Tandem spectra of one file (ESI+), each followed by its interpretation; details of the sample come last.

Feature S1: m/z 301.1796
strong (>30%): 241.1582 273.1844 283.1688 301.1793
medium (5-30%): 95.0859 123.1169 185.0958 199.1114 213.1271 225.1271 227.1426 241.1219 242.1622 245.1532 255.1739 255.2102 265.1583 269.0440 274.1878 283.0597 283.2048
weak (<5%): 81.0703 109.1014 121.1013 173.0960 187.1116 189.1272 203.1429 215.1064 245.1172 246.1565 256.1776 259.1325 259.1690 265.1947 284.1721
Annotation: Low-mass fragments fit 123.1169 C9H15+, 95.0859 C7H11+. Formula: undetermined. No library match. tR 3029 s.

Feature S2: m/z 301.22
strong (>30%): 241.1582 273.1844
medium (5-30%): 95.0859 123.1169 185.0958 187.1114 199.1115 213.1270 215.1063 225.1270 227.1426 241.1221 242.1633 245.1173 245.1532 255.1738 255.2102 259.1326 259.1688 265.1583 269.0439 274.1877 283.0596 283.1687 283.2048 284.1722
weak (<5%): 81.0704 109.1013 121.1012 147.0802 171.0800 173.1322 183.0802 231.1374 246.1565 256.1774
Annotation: Low-mass fragments fit 123.1169 C9H15+, 95.0859 C7H11+. Formula: undetermined. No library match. tR 3029 s.

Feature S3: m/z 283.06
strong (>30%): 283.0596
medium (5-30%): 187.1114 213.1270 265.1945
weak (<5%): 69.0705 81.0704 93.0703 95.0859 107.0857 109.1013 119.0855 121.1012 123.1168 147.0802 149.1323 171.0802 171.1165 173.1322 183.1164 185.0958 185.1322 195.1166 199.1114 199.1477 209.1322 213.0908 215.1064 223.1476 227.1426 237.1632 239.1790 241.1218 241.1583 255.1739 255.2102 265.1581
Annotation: Low-mass fragments fit 95.0859 C7H11+, 93.0703 C7H9+. Formula: undetermined. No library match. tR 3029 s.

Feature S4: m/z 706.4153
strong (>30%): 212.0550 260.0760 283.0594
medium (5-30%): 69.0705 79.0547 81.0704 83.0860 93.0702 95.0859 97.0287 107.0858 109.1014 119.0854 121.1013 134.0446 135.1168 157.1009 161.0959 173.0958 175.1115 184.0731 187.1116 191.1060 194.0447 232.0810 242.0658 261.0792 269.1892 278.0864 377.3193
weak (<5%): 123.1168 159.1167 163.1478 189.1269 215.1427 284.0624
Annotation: Low-mass fragments fit 157.1009 C12H13+, 135.1168 C10H15+, 119.0854 C9H11+, 109.1014 C8H13+, 107.0858 C8H11+, 97.0287 C5H5O2+, 95.0859 C7H11+, 93.0702 C7H9+. Formula: undetermined. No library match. tR 3030 s.

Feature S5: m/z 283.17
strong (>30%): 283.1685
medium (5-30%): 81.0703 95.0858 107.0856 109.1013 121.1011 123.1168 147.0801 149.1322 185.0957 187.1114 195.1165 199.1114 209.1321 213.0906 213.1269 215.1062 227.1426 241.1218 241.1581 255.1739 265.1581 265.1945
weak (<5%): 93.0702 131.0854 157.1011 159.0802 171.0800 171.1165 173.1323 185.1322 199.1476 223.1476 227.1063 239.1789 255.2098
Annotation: Low-mass fragments fit 173.1323 C13H17+, 171.1165 C13H15+, 157.1011 C12H13+, 149.1322 C11H17+, 131.0854 C10H11+, 123.1168 C9H15+, 109.1013 C8H13+, 107.0856 C8H11+, 95.0858 C7H11+, 93.0702 C7H9+. Formula: undetermined. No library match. tR 3030 s.

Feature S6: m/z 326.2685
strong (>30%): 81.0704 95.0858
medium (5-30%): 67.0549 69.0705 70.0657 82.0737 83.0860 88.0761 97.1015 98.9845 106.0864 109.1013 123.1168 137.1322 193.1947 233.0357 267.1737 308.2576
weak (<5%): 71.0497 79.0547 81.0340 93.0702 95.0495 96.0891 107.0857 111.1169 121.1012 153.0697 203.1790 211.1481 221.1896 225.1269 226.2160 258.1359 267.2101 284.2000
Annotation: Low-mass fragments fit 137.1322 C10H17+, 123.1168 C9H15+, 109.1013 C8H13+, 106.0864 C4H12NO2+, 97.1015 C7H13+, 95.0858 C7H11+, 88.0761 C4H10NO+. Formula: undetermined. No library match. tR 3031 s.

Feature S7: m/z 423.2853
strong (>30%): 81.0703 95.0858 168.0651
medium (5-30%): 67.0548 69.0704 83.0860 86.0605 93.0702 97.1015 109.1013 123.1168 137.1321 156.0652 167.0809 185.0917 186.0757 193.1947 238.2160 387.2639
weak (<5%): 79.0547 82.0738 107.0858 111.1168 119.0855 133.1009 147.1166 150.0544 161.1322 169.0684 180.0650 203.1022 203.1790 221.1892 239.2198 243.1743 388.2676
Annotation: Low-mass fragments fit 168.0651 C8H10NO3+, 167.0809 C8H11N2O2+, 156.0652 C7H10NO3+, 137.1321 C10H17+, 123.1168 C9H15+, 109.1013 C8H13+, 97.1015 C7H13+, 95.0858 C7H11+, 93.0702 C7H9+. Formula: undetermined. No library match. tR 3031 s.

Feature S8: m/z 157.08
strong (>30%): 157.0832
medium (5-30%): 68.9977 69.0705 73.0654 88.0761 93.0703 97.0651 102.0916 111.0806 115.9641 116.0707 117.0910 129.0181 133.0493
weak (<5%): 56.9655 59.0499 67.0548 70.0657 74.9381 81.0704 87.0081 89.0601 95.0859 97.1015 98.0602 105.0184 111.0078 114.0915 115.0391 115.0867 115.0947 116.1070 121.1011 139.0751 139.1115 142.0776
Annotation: Low-mass fragments fit 97.1015 C7H13+, 95.0859 C7H11+, 93.0703 C7H9+. Formula: undetermined. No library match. tR 3032 s.

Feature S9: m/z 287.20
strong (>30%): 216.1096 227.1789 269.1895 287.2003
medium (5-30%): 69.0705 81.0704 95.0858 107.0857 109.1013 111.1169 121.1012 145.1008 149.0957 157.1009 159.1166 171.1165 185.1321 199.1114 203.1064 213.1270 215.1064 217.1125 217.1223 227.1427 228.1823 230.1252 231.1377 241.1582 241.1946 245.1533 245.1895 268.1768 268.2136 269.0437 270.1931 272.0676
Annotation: Low-mass fragments fit 171.1165 C13H15+, 159.1166 C12H15+, 157.1009 C12H13+, 149.0957 C10H13O+, 145.1008 C11H13+, 111.1169 C8H15+, 109.1013 C8H13+, 107.0857 C8H11+, 95.0858 C7H11+. Formula: undetermined. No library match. tR 3032 s.

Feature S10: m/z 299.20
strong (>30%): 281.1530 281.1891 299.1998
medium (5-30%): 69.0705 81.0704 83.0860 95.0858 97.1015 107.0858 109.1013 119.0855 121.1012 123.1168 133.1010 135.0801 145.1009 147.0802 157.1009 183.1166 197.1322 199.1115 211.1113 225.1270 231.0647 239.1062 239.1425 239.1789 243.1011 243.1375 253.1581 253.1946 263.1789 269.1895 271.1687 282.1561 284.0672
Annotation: Low-mass fragments fit 157.1009 C12H13+, 145.1009 C11H13+, 135.0801 C9H11O+, 133.1010 C10H13+, 123.1168 C9H15+, 119.0855 C9H11+, 109.1013 C8H13+, 107.0858 C8H11+, 97.1015 C7H13+, 95.0858 C7H11+. Formula: undetermined. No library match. tR 3033 s.

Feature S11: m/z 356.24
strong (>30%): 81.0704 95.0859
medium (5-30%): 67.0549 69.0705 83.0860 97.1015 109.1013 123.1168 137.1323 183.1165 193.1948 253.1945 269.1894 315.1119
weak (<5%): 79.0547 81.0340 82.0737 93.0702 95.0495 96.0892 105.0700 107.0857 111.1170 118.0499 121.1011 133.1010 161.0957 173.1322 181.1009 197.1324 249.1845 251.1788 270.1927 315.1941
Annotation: Low-mass fragments fit 137.1323 C10H17+, 123.1168 C9H15+, 109.1013 C8H13+, 97.1015 C7H13+, 95.0859 C7H11+. Formula: undetermined. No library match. tR 3033 s.

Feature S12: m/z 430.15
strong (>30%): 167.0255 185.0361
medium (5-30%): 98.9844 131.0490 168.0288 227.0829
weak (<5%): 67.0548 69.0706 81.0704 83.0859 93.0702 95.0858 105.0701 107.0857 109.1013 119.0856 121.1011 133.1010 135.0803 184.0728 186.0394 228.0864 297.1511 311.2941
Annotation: Formula: undetermined. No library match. tR 3034 s.

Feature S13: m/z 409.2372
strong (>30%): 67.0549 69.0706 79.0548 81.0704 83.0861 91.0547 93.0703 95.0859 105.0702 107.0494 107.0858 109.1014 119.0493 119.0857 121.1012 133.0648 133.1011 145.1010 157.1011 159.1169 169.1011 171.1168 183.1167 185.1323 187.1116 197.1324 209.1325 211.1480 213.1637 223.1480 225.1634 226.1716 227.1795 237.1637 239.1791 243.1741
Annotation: Low-mass fragments fit 171.1168 C13H15+, 169.1011 C13H13+, 159.1169 C12H15+, 157.1011 C12H13+, 145.1010 C11H13+, 133.1011 C10H13+, 119.0857 C9H11+, 109.1014 C8H13+, 107.0858 C8H11+, 107.0494 C7H7O+, 105.0702 C8H9+. Formula: undetermined. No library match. tR 3034 s.

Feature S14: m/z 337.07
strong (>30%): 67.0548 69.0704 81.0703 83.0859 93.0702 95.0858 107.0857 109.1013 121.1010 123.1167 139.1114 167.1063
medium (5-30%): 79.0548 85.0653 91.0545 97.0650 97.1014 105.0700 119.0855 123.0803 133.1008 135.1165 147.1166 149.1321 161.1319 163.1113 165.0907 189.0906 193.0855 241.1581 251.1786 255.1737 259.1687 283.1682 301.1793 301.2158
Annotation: Low-mass fragments fit 139.1114 C9H15O+, 135.1165 C10H15+, 133.1008 C10H13+, 123.1167 C9H15+, 123.0803 C8H11O+, 119.0855 C9H11+, 109.1013 C8H13+, 107.0857 C8H11+, 105.0700 C8H9+, 97.1014 C7H13+, 97.0650 C6H9O+, 95.0858 C7H11+, 93.0702 C7H9+, 91.0545 C7H7+, 83.0859 C6H11+. Formula: undetermined. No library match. tR 3034 s.

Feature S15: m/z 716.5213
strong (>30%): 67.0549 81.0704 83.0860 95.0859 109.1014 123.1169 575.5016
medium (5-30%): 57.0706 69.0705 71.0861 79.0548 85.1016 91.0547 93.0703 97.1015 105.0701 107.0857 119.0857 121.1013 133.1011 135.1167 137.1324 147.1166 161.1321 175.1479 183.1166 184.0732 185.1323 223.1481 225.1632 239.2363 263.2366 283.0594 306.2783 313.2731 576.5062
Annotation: Low-mass fragments fit 161.1321 C12H17+, 147.1166 C11H15+, 137.1324 C10H17+, 135.1167 C10H15+, 133.1011 C10H13+, 123.1169 C9H15+, 119.0857 C9H11+, 109.1014 C8H13+, 107.0857 C8H11+, 105.0701 C8H9+, 97.1015 C7H13+, 95.0859 C7H11+, 93.0703 C7H9+, 85.1016 C6H13+. Formula: undetermined. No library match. tR 3035 s.

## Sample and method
Species: Aspergillus wentii
Acquired on: Q Exactive
Title: FAC-MS A terreus
Repository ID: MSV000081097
